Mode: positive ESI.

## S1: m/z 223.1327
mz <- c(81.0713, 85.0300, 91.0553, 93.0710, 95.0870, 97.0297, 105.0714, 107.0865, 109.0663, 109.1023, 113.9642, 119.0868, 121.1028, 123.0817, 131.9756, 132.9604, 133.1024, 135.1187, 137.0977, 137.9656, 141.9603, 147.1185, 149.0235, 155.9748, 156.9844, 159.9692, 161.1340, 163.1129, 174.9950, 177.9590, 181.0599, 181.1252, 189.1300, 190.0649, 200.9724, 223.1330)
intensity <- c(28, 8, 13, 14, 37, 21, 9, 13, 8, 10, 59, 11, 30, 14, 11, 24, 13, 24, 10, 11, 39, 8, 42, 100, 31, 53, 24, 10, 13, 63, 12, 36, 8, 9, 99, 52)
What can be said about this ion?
The ion is C13H19O3+. This scan alone may not settle the call. Some main peaks are unassigned, so the spectrum may be mixed. Observed at 235 s.

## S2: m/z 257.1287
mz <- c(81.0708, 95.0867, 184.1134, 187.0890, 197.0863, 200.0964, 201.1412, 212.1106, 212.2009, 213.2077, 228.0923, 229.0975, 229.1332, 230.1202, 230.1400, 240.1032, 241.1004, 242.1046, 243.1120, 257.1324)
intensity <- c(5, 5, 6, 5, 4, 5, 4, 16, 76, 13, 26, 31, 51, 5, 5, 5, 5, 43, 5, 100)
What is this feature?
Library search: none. Formula: undetermined. Losses from the precursor: CO to 229.1332, C2H4 to 229.0975. Fragments with one fitting formula: 81.0708 C6H9+. Observed at 222 s.

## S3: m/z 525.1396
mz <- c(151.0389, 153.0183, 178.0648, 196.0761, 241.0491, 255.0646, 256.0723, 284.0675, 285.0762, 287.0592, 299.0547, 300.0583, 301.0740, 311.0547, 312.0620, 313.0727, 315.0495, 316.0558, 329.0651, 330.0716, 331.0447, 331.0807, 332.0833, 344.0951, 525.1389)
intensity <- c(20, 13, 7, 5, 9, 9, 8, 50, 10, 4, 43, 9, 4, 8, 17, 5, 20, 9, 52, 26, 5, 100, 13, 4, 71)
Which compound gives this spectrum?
C27H25O11+; most likely C27H24O11 as [M+H]+. No structure assigned. Observed at 239 s.
Assigned peaks: 525.1389 C27H25O11+ precursor | 331.0807 C17H15O7+ | 331.0447 C16H11O8+ | 329.0651 C17H13O7+ | 315.0495 C16H11O7+ | 313.0727 C17H13O6+ | 311.0547 C17H11O6+ | 299.0547 C16H11O6+ | 285.0762 C16H13O5+ | 284.0675 C16H12O5+• | 255.0646 C15H11O4+ | 241.0491 C14H9O4+ | 153.0183 C7H5O4+ | 151.0389 C8H7O3+
Structure candidates for C27H24O11 [M+H]+, most likely first: COc1cc(C(=O)C(CO)Oc2c(OC)cc(-c3cc(=O)c4c(O)cc(O)cc4o3)cc2OC)ccc1O (in silico) (20%) | none of these (80%)

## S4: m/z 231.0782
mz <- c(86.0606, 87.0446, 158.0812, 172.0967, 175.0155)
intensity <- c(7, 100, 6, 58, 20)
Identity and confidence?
Tentative composition C12H16KO2+. Another ion of the same compound would help confirm this. Observed at 236 s.
Assigned peaks: 175.0155 C8H8KO2+ loss of C4H8 | 87.0446 C4H7O2+

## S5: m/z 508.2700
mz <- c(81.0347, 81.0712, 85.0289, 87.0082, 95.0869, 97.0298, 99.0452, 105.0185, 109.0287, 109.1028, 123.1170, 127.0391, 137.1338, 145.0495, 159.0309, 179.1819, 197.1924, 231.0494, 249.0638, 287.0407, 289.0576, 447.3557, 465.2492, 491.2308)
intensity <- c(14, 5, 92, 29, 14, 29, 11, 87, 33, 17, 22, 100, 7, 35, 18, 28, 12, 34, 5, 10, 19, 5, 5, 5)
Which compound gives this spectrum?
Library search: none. Formula: undetermined. Fragments with one fitting formula: 127.0391 C6H7O3+, 123.1170 C9H15+, 109.0287 C6H5O2+, 105.0185 C3H5O4+, 87.0082 C3H3O3+, 85.0289 C4H5O2+. Observed at 226 s.

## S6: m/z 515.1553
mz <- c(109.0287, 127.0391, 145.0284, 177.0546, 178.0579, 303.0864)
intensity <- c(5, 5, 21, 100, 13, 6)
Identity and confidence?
C26H27O11+; most likely C26H26O11 as [M+H]+. No structure assigned. Class: Cinnamic acids and derivatives. Observed at 227 s.
Assigned peaks: 303.0864 C16H15O6+ | 177.0546 C10H9O3+ | 145.0284 C9H5O2+ | 127.0391 C6H7O3+ | 109.0287 C6H5O2+
Structure candidates for C26H28O12 [M+H-H2O]+, most likely first: COc1cc(C=CC(=O)OC2C(O)C(O)C(O)C(OC(=O)C=Cc3ccc(O)c(OC)c3)C2O)ccc1O (9%) | COc1cc(C=CC(=O)OC2C(O)C(O)C(OC(=O)C=Cc3ccc(O)c(OC)c3)C(O)C2O)ccc1O (6%) | none of these (85%)

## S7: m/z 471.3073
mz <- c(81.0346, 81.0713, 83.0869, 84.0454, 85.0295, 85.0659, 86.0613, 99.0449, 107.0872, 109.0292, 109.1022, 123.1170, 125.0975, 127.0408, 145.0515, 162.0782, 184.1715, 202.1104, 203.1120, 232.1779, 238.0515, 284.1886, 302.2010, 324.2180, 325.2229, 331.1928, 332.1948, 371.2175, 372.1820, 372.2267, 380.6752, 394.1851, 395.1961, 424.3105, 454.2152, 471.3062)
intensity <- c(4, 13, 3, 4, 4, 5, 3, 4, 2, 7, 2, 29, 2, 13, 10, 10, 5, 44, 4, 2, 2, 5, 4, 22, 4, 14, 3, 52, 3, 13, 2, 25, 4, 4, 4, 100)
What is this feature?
Tentative composition C24H43N2O7+. This scan alone may not settle the call. Observed at 223 s.
Assigned peaks: 471.3062 C24H43N2O7+ precursor | 372.2267 C18H32N2O6+• | 371.2175 C18H31N2O6+ | 324.2180 C18H30NO4+ | 202.1104 C12H14N2O+• | 162.0782 C9H10N2O+• | 123.1170 C9H15+ | 109.1022 C8H13+ | 109.0292 C6H5O2+ | 99.0449 C5H7O2+ | 85.0659 C5H9O+ | 85.0295 C4H5O2+ | 84.0454 C4H6NO+ | 81.0346 C5H5O+

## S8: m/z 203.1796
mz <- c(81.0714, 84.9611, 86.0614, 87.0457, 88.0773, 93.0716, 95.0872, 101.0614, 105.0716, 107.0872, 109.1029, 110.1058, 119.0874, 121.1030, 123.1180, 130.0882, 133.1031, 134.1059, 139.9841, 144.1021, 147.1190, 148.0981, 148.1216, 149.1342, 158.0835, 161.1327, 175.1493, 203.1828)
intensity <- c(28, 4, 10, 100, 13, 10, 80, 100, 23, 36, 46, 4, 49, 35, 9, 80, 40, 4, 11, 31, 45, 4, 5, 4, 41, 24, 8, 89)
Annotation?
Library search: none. Formula: undetermined. Losses from the precursor: C3H6 to 161.1327. Fragments with one fitting formula: 161.1327 C12H17+. Observed at 228 s.

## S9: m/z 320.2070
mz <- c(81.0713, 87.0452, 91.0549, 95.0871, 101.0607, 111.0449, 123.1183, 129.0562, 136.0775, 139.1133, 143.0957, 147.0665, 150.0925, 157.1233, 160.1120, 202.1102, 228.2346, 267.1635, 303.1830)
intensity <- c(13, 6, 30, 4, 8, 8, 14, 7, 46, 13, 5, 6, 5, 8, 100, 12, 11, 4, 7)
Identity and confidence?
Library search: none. Formula: undetermined. Fragments with one fitting formula: 157.1233 C9H17O2+, 111.0449 C6H7O2+, 91.0549 C7H7+. Commonly read as 91.0549 (benzyl or tropylium), though other structures fit. Observed at 238 s.

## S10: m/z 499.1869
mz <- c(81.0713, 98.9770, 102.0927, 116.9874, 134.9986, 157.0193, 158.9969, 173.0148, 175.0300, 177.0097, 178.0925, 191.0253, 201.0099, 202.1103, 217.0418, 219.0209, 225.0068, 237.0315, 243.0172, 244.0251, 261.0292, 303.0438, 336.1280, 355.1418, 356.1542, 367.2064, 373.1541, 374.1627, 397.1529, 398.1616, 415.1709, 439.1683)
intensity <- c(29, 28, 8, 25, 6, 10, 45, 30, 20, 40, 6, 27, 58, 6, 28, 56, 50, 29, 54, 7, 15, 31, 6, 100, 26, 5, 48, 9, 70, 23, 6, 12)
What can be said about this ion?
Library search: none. Ranked ion formulas (unconfirmed): C24H32N2NaO6S+ (score 0.08, explains 96%). Observed at 220 s.

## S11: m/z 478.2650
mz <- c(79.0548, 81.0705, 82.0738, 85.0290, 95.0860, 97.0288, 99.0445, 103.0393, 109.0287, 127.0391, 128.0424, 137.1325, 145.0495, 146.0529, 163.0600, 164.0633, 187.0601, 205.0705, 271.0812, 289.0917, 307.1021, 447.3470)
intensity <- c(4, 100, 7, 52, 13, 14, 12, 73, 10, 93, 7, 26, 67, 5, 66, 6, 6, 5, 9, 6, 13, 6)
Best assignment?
[M+NH4]+ of C22H36O10; a weak lead is C=CC(C)(CCC=C(C)C)OC1OC(COC(=O)CC(C)(O)CC(=O)O)C(O)C(O)C1O or something close to it. Observed at 219 s.
Assigned peaks: 307.1021 C12H19O9+ | 289.0917 C12H17O8+ | 205.0705 C8H13O6+ | 187.0601 C8H11O5+ | 163.0600 C6H11O5+ | 145.0495 C6H9O4+ | 137.1325 C10H17+ | 127.0391 C6H7O3+ | 109.0287 C6H5O2+ | 103.0393 C4H7O3+ | 99.0445 C5H7O2+ | 97.0288 C5H5O2+ | 95.0860 C7H11+ | 85.0290 C4H5O2+ | 81.0705 C6H9+ | 79.0548 C6H7+
Structure candidates for C22H36O10 [M+NH4]+, most likely first: C=CC(C)(CCC=C(C)C)OC1OC(COC(=O)CC(C)(O)CC(=O)O)C(O)C(O)C1O (37%) | CC(C)=CCCC(C)=CCOC1OC(COC(=O)CC(C)(O)CC(=O)O)C(O)C(O)C1O (in silico) (3%) | none of these (60%)

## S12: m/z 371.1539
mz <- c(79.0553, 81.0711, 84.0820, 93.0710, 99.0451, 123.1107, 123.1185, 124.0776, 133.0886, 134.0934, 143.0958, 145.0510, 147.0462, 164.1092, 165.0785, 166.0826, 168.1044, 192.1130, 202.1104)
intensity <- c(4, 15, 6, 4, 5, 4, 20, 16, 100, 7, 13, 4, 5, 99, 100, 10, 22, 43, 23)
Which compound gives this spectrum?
Tentative composition C19H23N4O2S+. Observed at 221 s.
Assigned peaks: 202.1104 C12H14N2O+• | 192.1130 C10H14N3O+ | 165.0785 C9H11NO2+• | 145.0510 C7H5N4+ | 99.0451 C5H7O2+ | 93.0710 C7H9+ | 79.0553 C6H7+
Structure candidates, most likely first: CCN(CCO)c1ccc(N=Nc2sc3cc(OC)ccc3[n+]2C)cc1 as [M]+ (30%) | CCOc1ccc2nc(N=Nc3ccc(N(CC)CCO)cc3)sc2c1 as [M+H]+ (4%) | none of these (66%)

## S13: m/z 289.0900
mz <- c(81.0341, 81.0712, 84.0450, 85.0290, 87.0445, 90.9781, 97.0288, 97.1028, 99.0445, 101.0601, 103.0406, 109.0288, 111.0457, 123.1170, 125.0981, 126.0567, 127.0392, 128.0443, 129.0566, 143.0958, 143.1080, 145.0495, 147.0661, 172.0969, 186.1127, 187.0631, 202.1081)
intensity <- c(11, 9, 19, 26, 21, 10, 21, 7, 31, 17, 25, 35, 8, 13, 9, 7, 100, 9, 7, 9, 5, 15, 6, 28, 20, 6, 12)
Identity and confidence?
Tentative composition C12H17O8+. Observed at 219 s.
Assigned peaks: 147.0661 C6H11O4+ | 145.0495 C6H9O4+ | 127.0392 C6H7O3+ | 123.1170 C9H15+ | 109.0288 C6H5O2+ | 101.0601 C5H9O2+ | 99.0445 C5H7O2+ | 97.0288 C5H5O2+ | 87.0445 C4H7O2+ | 85.0290 C4H5O2+ | 81.0341 C5H5O+

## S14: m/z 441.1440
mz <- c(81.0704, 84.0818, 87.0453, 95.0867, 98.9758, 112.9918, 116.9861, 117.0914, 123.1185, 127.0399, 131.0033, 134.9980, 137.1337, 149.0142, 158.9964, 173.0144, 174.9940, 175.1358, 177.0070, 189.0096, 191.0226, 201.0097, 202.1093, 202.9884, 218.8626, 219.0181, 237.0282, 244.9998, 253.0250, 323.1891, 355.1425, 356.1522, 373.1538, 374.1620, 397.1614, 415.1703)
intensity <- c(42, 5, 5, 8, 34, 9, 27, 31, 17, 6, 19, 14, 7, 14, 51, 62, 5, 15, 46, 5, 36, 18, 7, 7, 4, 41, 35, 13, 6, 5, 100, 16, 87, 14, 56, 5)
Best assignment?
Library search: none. Formula: undetermined. Fragments with one fitting formula: 127.0399 C6H7O3+, 117.0914 C6H13O2+, 81.0704 C6H9+. Observed at 218 s.

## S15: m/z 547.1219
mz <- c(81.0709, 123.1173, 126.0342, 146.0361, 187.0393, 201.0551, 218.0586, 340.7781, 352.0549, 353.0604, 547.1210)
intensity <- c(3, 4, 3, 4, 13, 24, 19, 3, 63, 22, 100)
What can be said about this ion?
C27H24NaO11+; most likely C27H24O11 as [M+Na]+. No structure assigned. This scan alone may not settle the call. Observed at 239 s.
Assigned peaks: 547.1210 C27H24NaO11+ precursor | 352.0549 C17H13NaO7+• | 218.0586 C12H10O4+• | 201.0551 C12H9O3+ | 187.0393 C11H7O3+ | 123.1173 C9H15+ | 81.0709 C6H9+

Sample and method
Sample origin: Zea mays
Acquired on: Q-Exactive
Sample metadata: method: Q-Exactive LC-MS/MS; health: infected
Data set: 3D-Maize I
Tags: Maize, Metabolomics, LC-MS/MS
